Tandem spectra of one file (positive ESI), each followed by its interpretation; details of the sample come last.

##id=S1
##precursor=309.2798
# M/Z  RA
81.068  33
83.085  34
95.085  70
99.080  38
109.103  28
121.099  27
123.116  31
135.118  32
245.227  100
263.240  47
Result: Ion C20H37O2+, likely [M+H]+ of C20H36O2; structure open. Some main peaks are unassigned, so the spectrum may be mixed. Retention time: 6.7 min.

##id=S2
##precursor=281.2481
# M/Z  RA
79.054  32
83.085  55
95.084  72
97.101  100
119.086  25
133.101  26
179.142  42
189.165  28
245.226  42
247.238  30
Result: Ion formula C18H33O2+; adduct and structure open. Retention time: 6.8 min.

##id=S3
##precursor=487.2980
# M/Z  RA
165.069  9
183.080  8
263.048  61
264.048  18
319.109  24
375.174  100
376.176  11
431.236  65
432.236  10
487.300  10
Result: Ion formula C29H44O4P+; adduct and structure open. This scan alone may not settle the call. Retention time: 6.6 min.

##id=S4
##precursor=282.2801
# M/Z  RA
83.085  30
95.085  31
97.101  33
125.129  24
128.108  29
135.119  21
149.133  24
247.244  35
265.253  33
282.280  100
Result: Ion formula C18H36NO+; adduct and structure open. Retention time: 6.7 min.

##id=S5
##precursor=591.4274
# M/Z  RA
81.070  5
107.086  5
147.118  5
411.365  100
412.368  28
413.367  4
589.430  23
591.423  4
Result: Ion formula C35H59O7+; adduct and structure open. This scan alone may not settle the call. Retention time: 6.7 min.

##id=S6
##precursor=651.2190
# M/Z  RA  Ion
99.120  6
118.085  5
165.068  6
166.090  7
204.914  6
337.107  100  C20H17O5+
338.110  36
341.265  6
648.448  13
649.412  15
Result: Ion formula C36H36NaO10+; adduct and structure open. This scan alone may not settle the call. Retention time: 6.7 min.

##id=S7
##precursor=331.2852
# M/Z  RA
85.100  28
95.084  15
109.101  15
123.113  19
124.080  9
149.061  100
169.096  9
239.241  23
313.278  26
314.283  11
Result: Best ion formula, uncertain: C19H39O4+. Retention time: 6.6 min.

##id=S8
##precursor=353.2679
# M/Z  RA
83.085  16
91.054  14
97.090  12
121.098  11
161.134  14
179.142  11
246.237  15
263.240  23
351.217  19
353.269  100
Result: Fragments with one fitting formula: 91.054 C7H7+, 83.085 C6H11+. Often a marker: 91.054 (benzyl or tropylium); isomers are possible. Retention time: 6.6 min.

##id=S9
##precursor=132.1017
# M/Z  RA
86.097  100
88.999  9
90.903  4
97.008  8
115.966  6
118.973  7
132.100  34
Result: Ion formula C6H14NO2+; adduct and structure open. This scan alone may not settle the call. Retention time: 6.5 min.

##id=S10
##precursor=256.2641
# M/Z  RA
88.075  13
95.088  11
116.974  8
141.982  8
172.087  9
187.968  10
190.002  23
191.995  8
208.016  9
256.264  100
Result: Best ion formula, uncertain: C16H34NO+. Retention time: 6.5 min.

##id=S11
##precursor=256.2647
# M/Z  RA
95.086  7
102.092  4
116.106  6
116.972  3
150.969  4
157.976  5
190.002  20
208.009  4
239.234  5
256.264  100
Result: Best ion formula, uncertain: C16H34NO+. This scan alone may not settle the call. Retention time: 6.5 min.

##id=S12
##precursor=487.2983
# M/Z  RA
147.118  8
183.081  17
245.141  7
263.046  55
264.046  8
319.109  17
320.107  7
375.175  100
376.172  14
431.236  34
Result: Ion formula C29H44O4P+; adduct and structure open. This scan alone may not settle the call. Retention time: 6.7 min.

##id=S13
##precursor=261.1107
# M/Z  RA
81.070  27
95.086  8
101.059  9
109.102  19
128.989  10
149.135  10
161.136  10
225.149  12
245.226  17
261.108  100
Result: Best ion formula, uncertain: C13H18NaO4+. This scan alone may not settle the call. Retention time: 6.8 min.

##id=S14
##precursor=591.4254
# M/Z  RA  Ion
93.070  6  C7H9+
199.150  5
313.286  6
353.262  5
411.362  100  C29H47O+
412.367  35
413.381  5
429.376  7
589.431  44
591.427  9  C35H59O7+ precursor
Result: Ion C35H59O7+, likely [M+H]+ of C35H58O7; structure open. Retention time: 6.7 min.
Structure candidates for C35H58O7 [M+H]+, most likely first: 47% CCC(CCC(C)C1CCC2C3C(=O)C=C4CC(OC5OC(CO)C(O)C(O)C5O)CCC4(C)C3CCC12C)C(C)C; 53% something else

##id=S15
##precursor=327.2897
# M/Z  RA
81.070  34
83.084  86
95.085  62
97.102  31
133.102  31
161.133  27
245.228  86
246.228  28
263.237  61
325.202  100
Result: Ion formula C20H39O3+; adduct and structure open. Retention time: 6.8 min.

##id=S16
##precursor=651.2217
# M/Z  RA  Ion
177.108  5
337.105  100  C18H18NaO5+
338.108  25
465.336  4
636.403  4
647.478  23
648.476  13
649.426  5
649.481  9
Result: Best ion formula, uncertain: C36H36NaO10+. Retention time: 6.5 min.

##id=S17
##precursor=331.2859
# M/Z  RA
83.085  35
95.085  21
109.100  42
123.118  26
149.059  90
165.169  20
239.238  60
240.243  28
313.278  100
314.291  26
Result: Ion formula C19H39O4+; adduct and structure open. This scan alone may not settle the call. Retention time: 6.5 min.

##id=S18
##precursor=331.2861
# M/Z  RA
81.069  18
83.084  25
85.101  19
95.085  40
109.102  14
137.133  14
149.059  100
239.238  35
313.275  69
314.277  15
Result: Ion formula C19H39O4+; adduct and structure open. This scan alone may not settle the call. Retention time: 6.5 min.

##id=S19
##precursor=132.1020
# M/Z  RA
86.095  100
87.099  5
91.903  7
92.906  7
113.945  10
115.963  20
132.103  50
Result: Ion formula C6H14NO2+; adduct and structure open. This scan alone may not settle the call. Retention time: 6.6 min.

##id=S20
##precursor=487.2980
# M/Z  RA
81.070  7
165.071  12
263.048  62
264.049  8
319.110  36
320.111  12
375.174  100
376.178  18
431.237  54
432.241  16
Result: Ion formula C29H44O4P+; adduct and structure open. This scan alone may not settle the call. Retention time: 6.6 min.

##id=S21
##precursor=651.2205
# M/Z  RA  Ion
191.148  5
227.124  5  C10H20NaO4+
337.104  100  C18H18NaO5+
338.106  5
339.123  6
427.351  5
647.473  17
648.405  6
648.471  27
649.407  7
Result: Best ion formula, uncertain: C36H36NaO10+. Retention time: 6.5 min.

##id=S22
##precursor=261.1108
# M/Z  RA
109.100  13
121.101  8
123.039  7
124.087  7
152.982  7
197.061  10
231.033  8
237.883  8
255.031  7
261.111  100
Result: Fragments with one fitting formula: 124.087 C6H10N3+, 121.101 C9H13+. Retention time: 6.6 min.

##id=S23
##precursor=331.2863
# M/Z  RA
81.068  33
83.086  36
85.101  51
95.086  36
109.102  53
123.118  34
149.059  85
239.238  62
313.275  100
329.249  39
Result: Losses from the precursor: H2O to 313.275. Fragments with one fitting formula: 85.101 C6H13+, 83.086 C6H11+. Retention time: 6.6 min.

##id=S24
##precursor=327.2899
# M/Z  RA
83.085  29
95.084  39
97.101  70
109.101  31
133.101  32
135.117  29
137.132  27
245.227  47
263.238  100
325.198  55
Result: Best ion formula, uncertain: C20H39O3+. Retention time: 6.7 min.

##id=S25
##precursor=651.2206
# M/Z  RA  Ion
143.079  6
207.059  6
244.127  5
303.163  5
337.105  100  C18H18NaO5+
338.109  22
349.267  6
497.597  5
647.468  5
648.425  12
Result: Best ion formula, uncertain: C36H36NaO10+. Retention time: 6.7 min.

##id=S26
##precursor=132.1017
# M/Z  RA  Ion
86.096  100  C5H12N+
87.097  5
90.053  5
92.902  8
106.016  7
115.964  5
117.960  6
132.103  23
Result: Ion C6H14NO2+, likely [M+H]+ of C6H13NO2; structure open. This scan alone may not settle the call. Retention time: 6.6 min.
Structure candidates for C6H13NO2 [M+H]+, most likely first: 43% Leucine, CC(C)CC(N)C(=O)O; 6% Isoleucine, CCC(C)C(N)C(=O)O; 51% something else

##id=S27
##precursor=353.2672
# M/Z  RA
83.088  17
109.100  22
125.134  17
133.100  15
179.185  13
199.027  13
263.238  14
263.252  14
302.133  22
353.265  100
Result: Ion formula C19H38NaO4+; adduct and structure open. Another ion of the same compound would help confirm this. Retention time: 6.6 min.

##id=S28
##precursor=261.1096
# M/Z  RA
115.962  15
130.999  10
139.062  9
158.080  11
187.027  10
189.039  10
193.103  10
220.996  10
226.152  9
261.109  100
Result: Best ion formula, uncertain: C13H18NaO4+. This scan alone may not settle the call. Retention time: 6.6 min.

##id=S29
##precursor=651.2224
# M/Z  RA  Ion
121.102  7
166.083  8
337.106  100  C20H17O5+
338.113  43  C20H18O5+•
339.104  8  C14H20NaO8+
512.367  7
647.467  23
648.483  15
649.424  20
649.485  8
Result: Best ion formula, uncertain: C36H36NaO10+. This scan alone may not settle the call. Retention time: 6.6 min.

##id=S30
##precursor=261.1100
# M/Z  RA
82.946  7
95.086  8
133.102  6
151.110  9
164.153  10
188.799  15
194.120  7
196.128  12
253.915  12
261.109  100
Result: Best ion formula, uncertain: C13H18NaO4+. This scan alone may not settle the call. Retention time: 6.8 min.

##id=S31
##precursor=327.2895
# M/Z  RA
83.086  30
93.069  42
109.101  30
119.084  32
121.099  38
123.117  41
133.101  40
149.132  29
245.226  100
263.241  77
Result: A weak lead: FA 18:1;O ethyl ester, C20H38O3, [M+H]+. Retention time: 6.7 min.

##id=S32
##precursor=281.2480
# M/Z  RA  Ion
81.070  42  C6H9+
83.085  100  C6H11+
95.086  51  C7H11+
97.102  68
109.101  31  C8H13+
111.117  38  C8H15+
121.098  27
163.147  31  C12H19+
245.226  56  C18H29+
263.239  71
Result: Ion formula C18H33O2+; adduct and structure open. This scan alone may not settle the call. Retention time: 6.8 min.

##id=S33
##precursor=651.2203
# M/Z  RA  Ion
120.059  4
155.144  5
193.103  5
271.080  5
333.214  4
337.106  100  C20H17O5+
338.110  17
647.411  4
648.505  4
649.429  14
Result: Best ion formula, uncertain: C36H36NaO10+. Retention time: 6.6 min.

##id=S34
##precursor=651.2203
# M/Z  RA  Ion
100.049  5
137.094  6  C7H14NaO+
185.022  5
337.105  100  C20H17O5+
338.105  20
559.424  4
647.425  6
647.470  20
648.472  20
649.464  9
Result: Best ion formula, uncertain: C36H36NaO10+. Retention time: 6.6 min.

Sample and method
Species: Homo sapiens
Instrument: maXis
Extract: 90% EtOH
Clinical group: vaginal birth
Material: stool
Treatment: antibiotic use within <1 month
Title: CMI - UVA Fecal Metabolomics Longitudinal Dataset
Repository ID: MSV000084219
